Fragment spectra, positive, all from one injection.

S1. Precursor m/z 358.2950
{"peaks": [[293.2118, 100], [175.1114, 67, "C12H15O+"], [95.0857, 52, "C7H11+"], [149.0963, 43, "C10H13O+"], [121.1015, 41, "C9H13+"], [109.1014, 39, "C8H13+"], [81.0703, 35, "C6H9+"], [135.1172, 35, "C10H15+"], [69.0705, 32, "C5H9+"], [107.0856, 31, "C8H11+"], [133.1016, 19, "C10H13+"], [67.0548, 18, "C5H7+"], [90.9767, 16], [83.0859, 16, "C6H11+"]]}
Which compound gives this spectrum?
Best ion formula, uncertain: C20H40NO4+. Confidence 0.50. RT 4.9 min.

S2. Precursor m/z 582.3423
{"peaks": [[192.0657, 100, "C10H10NO3+"], [146.0602, 85, "C9H8NO+"], [174.0553, 53, "C10H8NO2+"], [355.2638, 27, "C24H35O2+"], [193.0693, 10], [147.0637, 7], [356.2674, 7], [175.0585, 5], [81.0702, 3], [159.1170, 2], [95.0856, 2], [245.1532, 2], [145.1014, 2], [105.0699, 2]]}
Which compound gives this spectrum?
C34H48NO7+; most likely C34H47NO7 as [M+H]+. No structure assigned. Likely class: Steroids and steroid derivatives. This scan alone may not settle the call. Confidence 0.88. RT 5.0 min.
Chance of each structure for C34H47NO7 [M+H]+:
- CC(CCC(=O)O)C1CCC2C3C(O)CC4CC(OC(=O)CC5C(=O)Nc6ccccc65)CCC4(C)C3CC(O)C12C (in silico) 0.13
- not listed 0.87

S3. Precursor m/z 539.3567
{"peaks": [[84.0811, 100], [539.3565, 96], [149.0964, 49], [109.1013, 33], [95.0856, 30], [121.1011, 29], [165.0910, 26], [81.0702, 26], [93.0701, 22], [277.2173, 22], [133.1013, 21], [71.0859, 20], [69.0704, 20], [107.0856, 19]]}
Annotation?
Low-mass fragments fit 133.1013 C10H13+, 121.1011 C9H13+, 109.1013 C8H13+, 107.0856 C8H11+, 95.0856 C7H11+, 93.0701 C7H9+, 84.0811 C5H10N+, 81.0702 C6H9+, 71.0859 C5H11+, 69.0704 C5H9+. Often a marker: 84.0811 (lysine or pipecolate immonium); isomers are possible. RT 4.9 min.

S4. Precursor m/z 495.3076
{"peaks": [[495.3083, 100, "precursor"], [155.0106, 36, "C3H8O5P+"], [95.0859, 22, "C7H11+"], [98.9844, 18, "H4O4P+"], [81.0703, 16, "C6H9+"], [165.0913, 14, "C10H13O2+"], [109.1016, 12, "C8H13+"], [149.0963, 12, "C10H13O+"], [107.0855, 11, "C8H11+"], [119.0856, 9, "C9H11+"], [71.0859, 9, "C5H11+"], [69.0703, 8, "C5H9+"], [121.1010, 8, "C9H13+"], [357.2783, 8]]}
Identity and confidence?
C24H48O8P+; most likely C24H47O8P as [M+H]+. No structure assigned. Likely class: Glycerophospholipids. This scan alone may not settle the call. Confidence 0.85. RT 5.0 min.

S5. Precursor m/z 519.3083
{"peaks": [[264.2685, 100], [81.0702, 31, "C6H9+"], [449.2583, 30], [109.1012, 27, "C8H13+"], [149.0960, 26, "C10H13O+"], [252.2691, 26], [126.0663, 25], [95.0854, 25, "C7H11+"], [107.0856, 24, "C8H11+"], [97.1015, 21, "C7H13+"], [189.1123, 20, "C9H17O4+"], [125.0964, 19, "C8H13O+"], [67.0547, 18, "C5H7+"], [121.1017, 17, "C9H13+"]]}
What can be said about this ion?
Best ion formula, uncertain: C31H44NaO5+. Another ion of the same compound would help confirm this. Confidence 0.82. RT 4.9 min.

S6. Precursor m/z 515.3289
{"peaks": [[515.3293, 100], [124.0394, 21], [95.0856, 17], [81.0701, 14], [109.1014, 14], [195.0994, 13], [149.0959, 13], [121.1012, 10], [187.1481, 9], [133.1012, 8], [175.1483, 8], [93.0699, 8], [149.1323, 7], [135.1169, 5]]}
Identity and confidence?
Low-mass fragments fit 149.1323 C11H17+, 135.1169 C10H15+, 133.1012 C10H13+, 121.1012 C9H13+, 109.1014 C8H13+, 95.0856 C7H11+, 93.0699 C7H9+, 81.0701 C6H9+. RT 4.8 min.

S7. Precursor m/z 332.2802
{"peaks": [[279.2315, 100, "C18H31O2+ (loss of 2 H2O + NH3)"], [149.0599, 71], [95.0856, 42, "C7H11+"], [81.0701, 41, "C6H9+"], [67.0546, 25, "C5H7+"], [113.0962, 22, "C7H13O+"], [109.1012, 22, "C8H13+"], [85.1014, 20, "C6H13+"], [99.0805, 20, "C6H11O+"], [280.2351, 19], [71.0859, 18, "C5H11+"], [135.1168, 16, "C10H15+"], [149.1325, 15, "C11H17+"], [91.0544, 13, "C7H7+"]]}
Identity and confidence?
C18H38NO4+; most likely C18H34O4 as [M+NH4]+. No structure assigned. Confidence 0.96. RT 4.8 min.

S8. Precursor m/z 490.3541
{"peaks": [[177.1640, 100, "C13H21+"], [455.3155, 32, "C29H43O4+ (loss of H2O + NH3)"], [149.1327, 18, "C11H17+"], [95.0857, 18, "C7H11+"], [357.2787, 16, "C24H37O2+"], [121.1013, 15, "C9H13+"], [109.1013, 12, "C8H13+"], [178.1676, 11], [135.1168, 11, "C10H15+"], [81.0702, 11, "C6H9+"], [189.1639, 10, "C14H21+"], [107.0857, 10, "C8H11+"], [261.1484, 9, "C16H21O3+"], [203.1797, 9, "C15H23+"]]}
What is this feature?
C29H48NO5+; most likely C29H44O5 as [M+NH4]+. No structure assigned. Confidence 0.89. RT 5.0 min.

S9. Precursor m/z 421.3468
{"peaks": [[149.0963, 100, "C10H13O+"], [189.1276, 49, "C13H17O+"], [95.0856, 29, "C7H11+"], [109.1015, 25, "C8H13+"], [133.1013, 22, "C10H13+"], [107.0857, 18, "C8H11+"], [121.1011, 16, "C9H13+"], [405.3120, 16], [201.1638, 16, "C15H21+"], [147.1172, 14, "C11H15+"], [81.0702, 14, "C6H9+"], [159.1170, 14, "C12H15+"], [119.0860, 13, "C9H11+"], [161.1331, 13, "C12H17+"]]}
Which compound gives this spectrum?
Best ion formula, uncertain: C30H45O+. Likely class: Prenol lipids. Confidence 0.80. RT 4.9 min.

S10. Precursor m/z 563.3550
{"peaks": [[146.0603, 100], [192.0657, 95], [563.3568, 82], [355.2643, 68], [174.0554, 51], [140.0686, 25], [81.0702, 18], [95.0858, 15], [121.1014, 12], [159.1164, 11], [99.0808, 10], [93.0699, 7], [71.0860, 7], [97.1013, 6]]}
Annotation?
Low-mass fragments fit 159.1164 C12H15+, 121.1014 C9H13+, 99.0808 C6H11O+, 97.1013 C7H13+, 95.0858 C7H11+, 93.0699 C7H9+, 81.0702 C6H9+, 71.0860 C5H11+. RT 5.0 min.

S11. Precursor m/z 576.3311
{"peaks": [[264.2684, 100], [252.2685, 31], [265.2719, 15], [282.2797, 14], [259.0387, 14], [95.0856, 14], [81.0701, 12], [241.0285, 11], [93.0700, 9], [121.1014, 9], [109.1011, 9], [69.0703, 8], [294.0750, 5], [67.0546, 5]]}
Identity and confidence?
Tentative formulas, best first: C28H51NO9P+ (score 0.31, explains 88%); C35H46NO6+ (score 0.13, explains 88%). Low-mass fragments fit 121.1014 C9H13+, 109.1011 C8H13+, 95.0856 C7H11+, 93.0700 C7H9+, 81.0701 C6H9+, 69.0703 C5H9+, 67.0546 C5H7+. RT 4.8 min.

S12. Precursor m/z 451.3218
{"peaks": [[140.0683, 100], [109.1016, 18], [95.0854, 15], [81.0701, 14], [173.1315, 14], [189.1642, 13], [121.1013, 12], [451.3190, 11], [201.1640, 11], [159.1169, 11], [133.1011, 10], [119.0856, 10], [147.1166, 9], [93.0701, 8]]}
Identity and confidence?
The ion is C30H43O3+. RT 4.9 min.

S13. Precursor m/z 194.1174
{"peaks": [[194.1176, 100, "precursor"], [167.0705, 55], [135.0442, 46, "C8H7O2+ (loss of C3H9N)"], [95.0493, 30, "C6H7O+ (loss of C5H9NO)"], [89.0599, 21], [58.0657, 17, "C3H8N+"], [81.0702, 16, "C6H9+"], [93.0701, 12, "C7H9+"], [135.1169, 10, "C10H15+ (loss of CHNO2)"], [149.0601, 9, "C9H9O2+ (loss of C2H7N)"], [67.0547, 9, "C5H7+"], [177.0546, 7], [149.1328, 6], [107.0856, 6, "C8H11+ (loss of C3H5NO2)"]]}
What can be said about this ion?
The ion is C11H16NO2+. Confidence 0.97. RT 4.9 min.

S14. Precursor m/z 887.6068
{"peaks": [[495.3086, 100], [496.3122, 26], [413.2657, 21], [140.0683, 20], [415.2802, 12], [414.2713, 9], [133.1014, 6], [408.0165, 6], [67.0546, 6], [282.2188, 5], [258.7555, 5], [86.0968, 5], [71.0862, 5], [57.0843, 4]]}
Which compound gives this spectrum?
Low-mass fragments fit 133.1014 C10H13+, 67.0546 C5H7+. RT 5.0 min.

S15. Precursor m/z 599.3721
{"peaks": [[192.0657, 100, "C10H10NO3+"], [146.0602, 47, "C9H8NO+"], [174.0552, 36, "C10H8NO2+"], [355.2638, 27, "C24H35O2+"], [193.0691, 10], [356.2671, 7], [147.0637, 5], [158.0815, 5, "C7H12NO3+"], [140.0685, 4], [81.0701, 3], [175.0592, 3], [95.0857, 2], [147.1170, 2], [159.1170, 2]]}
Annotation?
Best ion formula, uncertain: C34H51N2O7+. Confidence 0.56. RT 5.0 min.
Chance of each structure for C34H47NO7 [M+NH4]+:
- CC(CCC(=O)O)C1CCC2C3C(O)CC4CC(OC(=O)CC5C(=O)Nc6ccccc65)CCC4(C)C3CC(O)C12C (in silico) 0.17
- not listed 0.83

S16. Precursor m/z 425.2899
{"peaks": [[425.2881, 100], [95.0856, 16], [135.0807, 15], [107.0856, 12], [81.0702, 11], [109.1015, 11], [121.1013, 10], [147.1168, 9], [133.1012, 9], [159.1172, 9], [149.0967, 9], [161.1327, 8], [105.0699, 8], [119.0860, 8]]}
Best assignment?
Tentative formulas, best first: C24H41O6+ (score 0.72, explains 96%). Under C24H41O6+: fragments: 161.1327 C12H17+, 159.1172 C12H15+, 149.0967 C10H13O+, 147.1168 C11H15+, 135.0807 C9H11O+, 133.1012 C10H13+, 121.1013 C9H13+, 119.0860 C9H11+, 109.1015 C8H13+, 107.0856 C8H11+, 105.0699 C8H9+, 95.0856 C7H11+, 81.0702 C6H9+. RT 5.0 min.

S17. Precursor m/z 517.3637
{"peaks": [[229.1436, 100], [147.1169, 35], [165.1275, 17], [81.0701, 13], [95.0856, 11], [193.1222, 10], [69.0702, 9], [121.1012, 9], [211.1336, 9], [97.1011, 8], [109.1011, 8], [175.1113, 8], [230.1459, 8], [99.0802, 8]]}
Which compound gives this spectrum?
Tentative formulas, best first: C30H49N2O5+ (score 0.37, explains 92%). Low-mass fragments fit 147.1169 C11H15+, 121.1012 C9H13+, 109.1011 C8H13+, 97.1011 C7H13+, 95.0856 C7H11+, 81.0701 C6H9+, 69.0702 C5H9+. RT 4.9 min.

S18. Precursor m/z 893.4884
{"peaks": [[423.3628, 100, "C30H47O+"], [145.0496, 73, "C6H9O4+"], [127.0392, 55, "C6H7O3+"], [141.0183, 51, "C6H5O4+"], [201.1641, 41, "C15H21+"], [85.0286, 37, "C4H5O2+"], [203.1802, 33, "C15H23+"], [189.1637, 31, "C14H21+"], [95.0856, 31, "C7H11+"], [109.1013, 27, "C8H13+"], [177.1640, 27, "C13H21+"], [405.3520, 27, "C30H45+"], [424.3653, 26], [217.1952, 26, "C16H25+"]]}
Which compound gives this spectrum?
Best ion formula, uncertain: C47H73O16+. Confidence 0.72. RT 4.8 min.

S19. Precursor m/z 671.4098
{"peaks": [[671.4091, 100, "precursor"], [59.0496, 13, "C3H7O+"], [81.0700, 10, "C6H9+"], [115.0751, 9, "C6H11O2+"], [117.0908, 8, "C6H13O2+"], [95.0855, 8, "C7H11+"], [293.2120, 5, "C18H29O3+"], [93.0698, 4, "C7H9+"], [170.0446, 4], [140.0680, 4], [109.1013, 4, "C8H13+"], [289.1787, 4], [230.0661, 4], [107.0855, 3, "C8H11+"]]}
Best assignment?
Best ion formula, uncertain: C37H60NaO9+. Another ion of the same compound would help confirm this. Confidence 0.58. RT 4.9 min.

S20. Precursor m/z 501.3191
{"peaks": [[133.1012, 100, "C10H13+"], [95.0857, 80, "C7H11+"], [81.0702, 73, "C6H9+"], [121.1013, 72, "C9H13+"], [59.0497, 65, "C3H7O+"], [175.1486, 64, "C13H19+"], [264.2683, 57], [119.0859, 57, "C9H11+"], [351.3057, 53, "C26H39+"], [147.1167, 53, "C11H15+"], [369.3148, 52, "C26H41O+"], [67.0547, 52, "C5H7+"], [109.1013, 51, "C8H13+"], [123.0803, 30, "C8H11O+"]]}
Best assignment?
Best ion formula, uncertain: C30H45O6+. This scan alone may not settle the call. Confidence 0.89. RT 4.9 min.

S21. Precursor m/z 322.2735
{"peaks": [[62.0606, 100, "C2H8NO+"], [95.0854, 21, "C7H11+"], [81.0701, 19, "C6H9+"], [93.0701, 14, "C7H9+"], [121.1015, 14, "C9H13+"], [322.2734, 13, "precursor"], [107.0858, 12, "C8H11+"], [69.0703, 11, "C5H9+"], [109.1014, 11, "C8H13+"], [79.0547, 10, "C6H7+"], [109.0652, 6, "C7H9O+"], [135.1170, 5, "C10H15+"], [261.2220, 5, "C18H29O+ (loss of C2H7NO)"], [123.1167, 5, "C9H15+"]]}
What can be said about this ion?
A weak lead: NAE 18:3, C20H35NO2, [M+H]+. Confidence 0.95. RT 4.9 min.

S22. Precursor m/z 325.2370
{"peaks": [[107.0857, 100, "C8H11+"], [81.0702, 81, "C6H9+"], [275.2002, 79, "C18H27O2+ (loss of CH6O2)"], [125.0962, 74, "C8H13O+"], [135.0807, 70, "C9H11O+"], [79.0546, 60, "C6H7+"], [95.0858, 59, "C7H11+"], [109.1014, 56, "C8H13+"], [67.0547, 55, "C5H7+"], [97.1013, 51, "C7H13+"], [121.1012, 46, "C9H13+"], [133.1015, 44, "C10H13+"], [93.0701, 43, "C7H9+"], [83.0857, 37, "C6H11+"]]}
What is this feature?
C19H33O4+; most likely C19H32O4 as [M+H]+. No structure assigned. Confidence 0.80. RT 5.0 min.

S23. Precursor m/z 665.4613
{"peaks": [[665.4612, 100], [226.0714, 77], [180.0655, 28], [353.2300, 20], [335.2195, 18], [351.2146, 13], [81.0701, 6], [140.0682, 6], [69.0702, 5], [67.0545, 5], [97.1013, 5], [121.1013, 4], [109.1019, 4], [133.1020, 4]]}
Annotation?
Best ion formula, uncertain: C36H66NaO9+. This scan alone may not settle the call. RT 5.0 min.

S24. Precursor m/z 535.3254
{"peaks": [[535.3254, 100, "precursor"], [495.3085, 80], [69.0339, 71, "C4H5O+"], [155.0705, 24, "C8H11O3+"], [279.1565, 20, "C14H24NaO4+"], [297.1671, 18, "C14H26NaO5+"], [95.0859, 17, "C7H11+"], [81.0703, 16, "C6H9+"], [142.9485, 15], [299.0623, 13], [107.0857, 13, "C8H11+"], [149.0965, 12, "C10H13O+"], [109.1016, 11, "C8H13+"], [125.0965, 11, "C8H13O+"]]}
What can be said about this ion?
Best ion formula, uncertain: C28H48NaO8+. Confidence 0.54. RT 4.9 min.

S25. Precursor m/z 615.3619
{"peaks": [[208.0607, 100, "C10H10NO4+"], [162.0552, 59, "C9H8NO2+"], [190.0500, 35, "C10H8NO3+"], [355.2635, 24, "C24H35O2+"], [140.0683, 17], [209.0642, 9], [356.2665, 6], [163.0587, 4], [146.0600, 4], [59.0496, 3], [191.0531, 3], [95.0856, 2], [337.2519, 2], [117.0909, 2]]}
Best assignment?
Best ion formula, uncertain: C34H51N2O8+. Likely class: Steroids and steroid derivatives. Confidence 0.65. RT 4.9 min.

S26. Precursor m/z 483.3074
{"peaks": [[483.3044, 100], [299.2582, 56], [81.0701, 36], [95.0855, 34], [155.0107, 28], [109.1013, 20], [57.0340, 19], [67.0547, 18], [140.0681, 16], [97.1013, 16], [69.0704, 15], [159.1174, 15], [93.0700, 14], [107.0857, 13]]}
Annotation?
Tentative formulas, best first: C23H48O8P+ (score 0.43, explains 95%). Low-mass fragments fit 159.1174 C12H15+, 109.1013 C8H13+, 107.0857 C8H11+, 97.1013 C7H13+, 95.0855 C7H11+, 93.0700 C7H9+, 81.0701 C6H9+, 69.0704 C5H9+, 67.0547 C5H7+, 57.0340 C3H5O+. RT 4.9 min.

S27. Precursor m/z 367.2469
{"peaks": [[367.2457, 100, "precursor"], [350.3075, 8], [95.0856, 3, "C7H11+"], [109.1016, 3, "C8H13+"], [161.1334, 3, "C12H17+"], [69.0702, 3, "C5H9+"], [81.0704, 2, "C6H9+"], [133.1010, 2, "C10H13+"], [59.0497, 2, "C3H7O+"], [93.0701, 2, "C7H9+"], [99.0803, 2, "C6H11O+"], [135.1158, 2], [159.1159, 2], [107.0855, 2, "C8H11+"]]}
Which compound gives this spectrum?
Best ion formula, uncertain: C21H35O5+. Confidence 0.71. RT 4.8 min.

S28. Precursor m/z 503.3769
{"peaks": [[503.3720, 100, "precursor"], [81.0702, 14, "C6H9+"], [95.0856, 14, "C7H11+"], [410.2168, 11], [93.0700, 10, "C7H9+"], [107.0857, 9, "C8H11+"], [187.1486, 9, "C14H19+"], [109.1014, 9, "C8H13+"], [135.1170, 9, "C10H15+"], [119.0858, 9, "C9H11+"], [121.1015, 8, "C9H13+"], [279.2337, 8, "C18H31O2+"], [69.0704, 8, "C5H9+"], [147.1171, 8, "C11H15+"]]}
Identity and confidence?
Best ion formula, uncertain: C31H51O5+. This scan alone may not settle the call. Confidence 0.67. RT 4.8 min.

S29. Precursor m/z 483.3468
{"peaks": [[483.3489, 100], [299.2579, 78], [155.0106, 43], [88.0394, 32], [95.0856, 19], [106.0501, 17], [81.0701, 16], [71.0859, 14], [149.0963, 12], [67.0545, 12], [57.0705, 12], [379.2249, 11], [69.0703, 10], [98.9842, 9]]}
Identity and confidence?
Low-mass fragments fit 106.0501 C3H8NO3+, 95.0856 C7H11+, 88.0394 C3H6NO2+, 81.0701 C6H9+, 71.0859 C5H11+, 69.0703 C5H9+, 67.0545 C5H7+, 57.0705 C4H9+. RT 5.0 min.

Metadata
Organism: Mus musculus
Acquired on: Q Exactive
Sample: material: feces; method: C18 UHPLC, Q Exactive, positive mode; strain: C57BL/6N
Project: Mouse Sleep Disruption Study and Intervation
